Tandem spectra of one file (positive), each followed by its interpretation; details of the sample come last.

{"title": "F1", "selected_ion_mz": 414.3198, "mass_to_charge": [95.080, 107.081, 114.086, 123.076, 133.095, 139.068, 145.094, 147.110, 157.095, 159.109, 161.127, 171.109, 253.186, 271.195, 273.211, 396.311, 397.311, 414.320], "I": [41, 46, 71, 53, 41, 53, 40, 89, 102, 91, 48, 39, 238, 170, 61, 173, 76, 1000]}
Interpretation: Small ions: 107.081 C3H11N2O2+. tR 5.2 min.

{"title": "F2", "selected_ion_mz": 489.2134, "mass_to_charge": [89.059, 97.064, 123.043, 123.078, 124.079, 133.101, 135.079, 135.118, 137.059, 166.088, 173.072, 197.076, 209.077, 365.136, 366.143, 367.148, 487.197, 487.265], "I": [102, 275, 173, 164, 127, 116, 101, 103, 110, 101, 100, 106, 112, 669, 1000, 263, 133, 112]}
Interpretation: Small ions: 135.118 C10H15+, 89.059 C4H9O2+. tR 5.2 min.

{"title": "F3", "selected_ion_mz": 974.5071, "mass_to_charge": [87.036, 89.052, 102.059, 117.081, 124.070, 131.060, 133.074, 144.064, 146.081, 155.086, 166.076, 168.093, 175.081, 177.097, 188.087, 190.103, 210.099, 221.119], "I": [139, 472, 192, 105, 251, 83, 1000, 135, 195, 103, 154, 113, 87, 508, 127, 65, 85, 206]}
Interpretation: Small ions: 155.086 C12H11+, 146.081 C6H12NO3+. tR 5.1 min.

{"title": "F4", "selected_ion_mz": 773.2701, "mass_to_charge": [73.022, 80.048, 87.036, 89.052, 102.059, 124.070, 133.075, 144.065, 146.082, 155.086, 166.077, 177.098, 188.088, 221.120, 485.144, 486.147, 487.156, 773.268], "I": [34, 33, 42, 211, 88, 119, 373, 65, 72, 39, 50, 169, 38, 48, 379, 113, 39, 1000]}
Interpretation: Small ions: 155.086 C12H11+, 146.082 C6H12NO3+. tR 5.1 min.

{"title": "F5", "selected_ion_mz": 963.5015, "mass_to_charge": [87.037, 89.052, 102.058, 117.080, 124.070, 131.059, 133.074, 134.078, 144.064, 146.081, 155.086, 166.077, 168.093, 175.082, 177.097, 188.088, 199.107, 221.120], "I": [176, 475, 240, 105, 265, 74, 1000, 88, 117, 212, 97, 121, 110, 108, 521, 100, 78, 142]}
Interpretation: Small ions: 155.086 C12H11+, 146.081 C6H12NO3+. tR 5.1 min.

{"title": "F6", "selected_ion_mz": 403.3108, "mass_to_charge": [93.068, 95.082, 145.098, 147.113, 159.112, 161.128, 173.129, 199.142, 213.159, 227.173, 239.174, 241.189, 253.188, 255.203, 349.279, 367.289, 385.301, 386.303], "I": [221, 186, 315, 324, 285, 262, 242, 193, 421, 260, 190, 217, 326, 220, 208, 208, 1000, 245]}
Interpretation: Losses from the precursor: H2O to 385.301, 2 H2O to 367.289, 3 H2O to 349.279. Small ions: 147.113 C6H15N2O2+. tR 5.2 min.

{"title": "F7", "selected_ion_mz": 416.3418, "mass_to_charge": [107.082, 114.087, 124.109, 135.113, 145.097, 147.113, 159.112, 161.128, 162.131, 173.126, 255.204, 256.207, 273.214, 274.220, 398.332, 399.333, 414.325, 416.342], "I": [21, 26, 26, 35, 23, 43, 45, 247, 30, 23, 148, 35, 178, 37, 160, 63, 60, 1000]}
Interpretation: Losses from the precursor: H2O to 398.332. tR 5.2 min.

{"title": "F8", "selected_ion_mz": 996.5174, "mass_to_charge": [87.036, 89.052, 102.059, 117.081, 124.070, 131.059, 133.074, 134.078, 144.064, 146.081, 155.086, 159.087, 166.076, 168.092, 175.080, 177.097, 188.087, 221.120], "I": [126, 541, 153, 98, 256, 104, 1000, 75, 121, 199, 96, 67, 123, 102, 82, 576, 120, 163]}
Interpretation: Small ions: 155.086 C12H11+, 146.081 C6H12NO3+. tR 5.1 min.

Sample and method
Sample origin: Homo sapiens
Mass spectrometer: maXis
Preparation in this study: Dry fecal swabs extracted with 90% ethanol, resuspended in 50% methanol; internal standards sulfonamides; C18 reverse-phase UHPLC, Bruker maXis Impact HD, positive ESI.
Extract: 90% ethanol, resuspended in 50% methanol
Material: feces (swab extract)
Method: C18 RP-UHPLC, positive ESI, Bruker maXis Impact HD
Study: feeding study
